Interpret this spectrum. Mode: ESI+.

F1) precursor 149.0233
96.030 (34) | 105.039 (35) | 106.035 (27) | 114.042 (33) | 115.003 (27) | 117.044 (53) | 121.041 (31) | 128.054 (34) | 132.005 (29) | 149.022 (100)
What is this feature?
Ion formula probably C8H5O3+. The call may need more than this one scan. Much of the strong signal is not assigned to this ion. Elutes at 1.9 min.

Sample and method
Study organism: Homo sapiens
Mass spectrometer: maXis
Material: personal beauty product
Method: UPLC-Q-TOF maXis positive mode
Dataset: Personal Beauty products used during T0 and T7-T9
Accession: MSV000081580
